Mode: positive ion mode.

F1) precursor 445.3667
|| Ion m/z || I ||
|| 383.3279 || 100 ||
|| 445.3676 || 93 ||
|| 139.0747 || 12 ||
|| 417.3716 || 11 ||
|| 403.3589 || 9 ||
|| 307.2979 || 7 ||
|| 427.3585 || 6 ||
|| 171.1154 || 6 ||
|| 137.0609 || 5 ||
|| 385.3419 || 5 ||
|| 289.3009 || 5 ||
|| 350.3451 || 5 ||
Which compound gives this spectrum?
The ion is C29H49O3+. Observed at 5.0 min.

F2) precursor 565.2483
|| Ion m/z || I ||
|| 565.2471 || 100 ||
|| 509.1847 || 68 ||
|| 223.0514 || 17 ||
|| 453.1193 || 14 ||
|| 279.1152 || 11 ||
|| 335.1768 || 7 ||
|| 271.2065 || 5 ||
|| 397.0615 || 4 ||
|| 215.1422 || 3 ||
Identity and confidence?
Tentative composition C29H43O7P2+. Observed at 4.7 min.
Annotated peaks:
- 565.2471 = C29H43O7P2+ (precursor)
- 509.1847 = C25H35O7P2+ (loss of C4H8)
- 397.0615 = C17H19O7P2+
- 271.2065 = C19H27O+
- 215.1422 = C15H19O+

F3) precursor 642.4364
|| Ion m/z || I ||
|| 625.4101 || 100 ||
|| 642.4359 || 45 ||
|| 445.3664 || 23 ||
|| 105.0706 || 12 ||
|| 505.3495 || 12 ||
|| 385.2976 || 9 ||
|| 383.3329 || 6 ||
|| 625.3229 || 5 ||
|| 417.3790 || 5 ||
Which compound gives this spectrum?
Tentative composition C38H60NO7+. Observed at 5.0 min.
Annotated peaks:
- 625.4101 = C38H57O7+ (loss of NH3)
- 505.3495 = C30H49O6+
- 445.3664 = C29H49O3+
- 383.3329 = C27H43O+
- 105.0706 = C8H9+
Possible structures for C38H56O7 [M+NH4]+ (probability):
- CCCCCCCCCCCCCCCC(=O)OCC(O)C1OC(c2ccc(C)cc2)OC2COC(c3ccc(C)cc3)OC21 (in silico) (0.10)
- something else (0.90)

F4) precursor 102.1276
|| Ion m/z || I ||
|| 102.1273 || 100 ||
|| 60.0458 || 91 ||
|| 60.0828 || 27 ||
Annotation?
Tentative composition C6H16N+. Observed at 5.1 min.

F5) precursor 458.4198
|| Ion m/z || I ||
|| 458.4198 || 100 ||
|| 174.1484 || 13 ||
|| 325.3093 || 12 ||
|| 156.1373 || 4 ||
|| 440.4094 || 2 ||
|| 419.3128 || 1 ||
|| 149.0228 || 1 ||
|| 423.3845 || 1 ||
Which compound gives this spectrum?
The ion is C27H56NO4+. Likely class: Fatty Acyls. A better scan would help confirm this. Observed at 5.1 min.
Annotated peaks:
- 458.4198 = C27H56NO4+ (precursor)
- 440.4094 = C27H54NO3+ (loss of H2O)
- 423.3845 = C27H51O3+ (loss of H2O + NH3)
- 325.3093 = C21H41O2+
- 174.1484 = C9H20NO2+
- 156.1373 = C9H18NO+

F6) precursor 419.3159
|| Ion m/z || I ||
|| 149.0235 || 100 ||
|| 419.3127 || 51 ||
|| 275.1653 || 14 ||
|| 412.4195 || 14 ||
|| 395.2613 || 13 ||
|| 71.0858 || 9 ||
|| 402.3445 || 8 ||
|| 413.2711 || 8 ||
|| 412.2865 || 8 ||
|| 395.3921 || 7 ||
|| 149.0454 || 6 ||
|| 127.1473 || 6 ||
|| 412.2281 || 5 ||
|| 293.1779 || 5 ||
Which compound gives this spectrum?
Ion C26H43O4+, likely [M+H]+ of C26H42O4; structure open. Observed at 5.1 min.
Annotated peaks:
- 419.3127 = C26H43O4+ (precursor)
- 275.1653 = C17H23O3+
- 149.0235 = C8H5O3+
- 127.1473 = C9H19+
- 71.0858 = C5H11+
Possible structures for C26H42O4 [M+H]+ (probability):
- Diisononyl phthalate, CC(C)CCCCCCOC(=O)c1ccccc1C(=O)OCCCCCCC(C)C (0.20)
- bis(4,6-dimethylheptyl) benzene-1,2-dicarboxylate, CC(C)CC(C)CCCOC(=O)c1ccccc1C(=O)OCCCC(C)CC(C)C (0.08)
- bis(2,5-dimethylheptan-4-yl) benzene-1,2-dicarboxylate, CCC(C)C(CC(C)C)OC(=O)c1ccccc1C(=O)OC(CC(C)C)C(C)CC (0.05)
- bis(4,5-dimethylheptyl) benzene-1,2-dicarboxylate, CCC(C)C(C)CCCOC(=O)c1ccccc1C(=O)OCCCC(C)C(C)CC (0.04)
- bis(5-ethylheptyl) benzene-1,2-dicarboxylate, CCC(CC)CCCCOC(=O)c1ccccc1C(=O)OCCCCC(CC)CC (0.04)
- something else (0.59)

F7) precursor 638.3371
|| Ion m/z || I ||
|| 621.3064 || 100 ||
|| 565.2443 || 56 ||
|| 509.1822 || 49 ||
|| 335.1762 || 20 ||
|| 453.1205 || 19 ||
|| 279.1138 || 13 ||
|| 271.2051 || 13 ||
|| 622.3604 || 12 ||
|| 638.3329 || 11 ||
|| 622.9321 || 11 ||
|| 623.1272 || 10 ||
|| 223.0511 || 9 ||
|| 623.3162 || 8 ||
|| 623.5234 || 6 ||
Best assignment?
Tentative composition C33H54NO7P2+. Observed at 4.8 min.
Annotated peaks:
- 638.3329 = C33H54NO7P2+ (precursor)
- 621.3064 = C33H51O7P2+ (loss of NH3)
- 565.2443 = C29H43O7P2+ (loss of C4H11N)
- 509.1822 = C25H35O7P2+
- 453.1205 = C21H27O7P2+
- 271.2051 = C19H27O+
Possible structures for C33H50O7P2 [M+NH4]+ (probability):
- CC(C)(C)c1ccc(OP2OCC3(CO2)COP(=O)(Oc2ccc(C(C)(C)C)cc2C(C)(C)C)OC3)c(C(C)(C)C)c1 (0.39)
- something else (0.61)

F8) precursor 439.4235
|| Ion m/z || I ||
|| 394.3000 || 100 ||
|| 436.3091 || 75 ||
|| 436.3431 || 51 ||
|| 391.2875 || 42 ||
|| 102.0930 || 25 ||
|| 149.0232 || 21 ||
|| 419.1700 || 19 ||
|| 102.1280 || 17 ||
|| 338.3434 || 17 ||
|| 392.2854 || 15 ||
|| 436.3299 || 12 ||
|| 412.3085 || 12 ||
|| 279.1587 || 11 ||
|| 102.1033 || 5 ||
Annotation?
Small ions: 102.1280 C6H16N+, 102.1033 C4H12N3+. Observed at 4.6 min.

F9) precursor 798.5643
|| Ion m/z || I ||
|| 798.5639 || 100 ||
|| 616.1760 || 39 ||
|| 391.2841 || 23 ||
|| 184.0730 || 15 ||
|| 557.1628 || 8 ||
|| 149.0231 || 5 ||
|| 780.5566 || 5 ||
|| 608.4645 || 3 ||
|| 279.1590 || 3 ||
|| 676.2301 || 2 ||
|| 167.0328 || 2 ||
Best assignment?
The ion is C44H81NO9P+. A better scan would help confirm this. Observed at 5.1 min.
Annotated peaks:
- 798.5639 = C44H81NO9P+ (precursor)
- 780.5566 = C44H79NO8P+ (loss of H2O)
- 608.4645 = C32H67NO7P+
- 391.2841 = C24H39O4+
- 279.1590 = C16H23O4+
- 184.0730 = C5H15NO4P+
- 167.0328 = C8H7O4+
- 149.0231 = C8H5O3+

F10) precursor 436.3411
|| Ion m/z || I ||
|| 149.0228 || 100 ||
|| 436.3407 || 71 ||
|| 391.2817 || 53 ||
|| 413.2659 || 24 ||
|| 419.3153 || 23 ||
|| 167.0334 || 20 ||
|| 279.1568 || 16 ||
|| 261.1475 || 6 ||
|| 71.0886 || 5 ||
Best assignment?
Ion C26H46NO4+, likely [M+NH4]+ of C26H42O4; structure open. A better scan would help confirm this. Observed at 4.9 min.
Annotated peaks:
- 436.3407 = C26H46NO4+ (precursor)
- 419.3153 = C26H43O4+ (loss of NH3)
- 391.2817 = C24H39O4+ (loss of C2H7N)
- 167.0334 = C8H7O4+
- 149.0228 = C8H5O3+

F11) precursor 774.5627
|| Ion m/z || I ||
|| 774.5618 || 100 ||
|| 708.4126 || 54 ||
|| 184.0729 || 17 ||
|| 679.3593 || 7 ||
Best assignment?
Tentative composition C42H81NO9P+. Observed at 5.0 min.

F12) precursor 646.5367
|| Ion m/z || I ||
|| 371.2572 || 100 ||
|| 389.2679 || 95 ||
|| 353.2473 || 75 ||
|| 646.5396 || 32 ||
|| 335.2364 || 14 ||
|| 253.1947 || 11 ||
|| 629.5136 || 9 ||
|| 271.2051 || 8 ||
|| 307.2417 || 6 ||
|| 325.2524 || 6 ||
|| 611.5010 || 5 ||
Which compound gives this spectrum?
Tentative composition C40H72NO5+. Observed at 4.9 min.
Annotated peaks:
- 646.5396 = C40H72NO5+ (precursor)
- 629.5136 = C40H69O5+ (loss of NH3)
- 611.5010 = C40H67O4+ (loss of H2O + NH3)
- 389.2679 = C24H37O4+
- 353.2473 = C24H33O2+
- 335.2364 = C24H31O+
- 325.2524 = C23H33O+
- 307.2417 = C23H31+
- 271.2051 = C19H27O+
- 253.1947 = C19H25+

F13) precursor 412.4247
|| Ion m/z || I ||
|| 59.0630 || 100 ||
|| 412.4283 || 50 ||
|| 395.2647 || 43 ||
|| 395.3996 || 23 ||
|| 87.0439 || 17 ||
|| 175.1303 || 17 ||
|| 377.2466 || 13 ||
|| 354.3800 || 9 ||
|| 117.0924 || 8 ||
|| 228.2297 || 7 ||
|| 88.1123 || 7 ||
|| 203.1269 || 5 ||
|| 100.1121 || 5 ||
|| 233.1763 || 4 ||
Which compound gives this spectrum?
Mass differences fit NH3 to 395.3996. Small ions: 88.1123 C5H14N+, 87.0439 C4H7O2+. Observed at 5.1 min.

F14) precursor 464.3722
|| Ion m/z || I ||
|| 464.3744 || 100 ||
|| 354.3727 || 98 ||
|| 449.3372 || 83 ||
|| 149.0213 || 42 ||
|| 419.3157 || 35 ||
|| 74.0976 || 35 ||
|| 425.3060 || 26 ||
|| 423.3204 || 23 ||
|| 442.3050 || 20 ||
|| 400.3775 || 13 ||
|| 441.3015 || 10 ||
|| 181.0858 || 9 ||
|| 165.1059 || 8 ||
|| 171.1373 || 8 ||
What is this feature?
Tentative composition C28H50NO4+. A better scan would help confirm this. Observed at 5.1 min.

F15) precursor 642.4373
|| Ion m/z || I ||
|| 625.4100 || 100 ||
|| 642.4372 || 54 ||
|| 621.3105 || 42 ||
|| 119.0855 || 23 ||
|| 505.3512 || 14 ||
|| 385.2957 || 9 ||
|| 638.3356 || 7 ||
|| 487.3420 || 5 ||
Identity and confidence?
Mass differences fit NH3 to 625.4100. Small ions: 119.0855 C9H11+. Observed at 4.7 min.

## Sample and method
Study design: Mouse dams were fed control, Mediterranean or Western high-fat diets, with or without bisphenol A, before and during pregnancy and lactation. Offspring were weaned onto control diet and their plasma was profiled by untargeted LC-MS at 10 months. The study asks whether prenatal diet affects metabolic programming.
This injection: run type: pooled QC
Data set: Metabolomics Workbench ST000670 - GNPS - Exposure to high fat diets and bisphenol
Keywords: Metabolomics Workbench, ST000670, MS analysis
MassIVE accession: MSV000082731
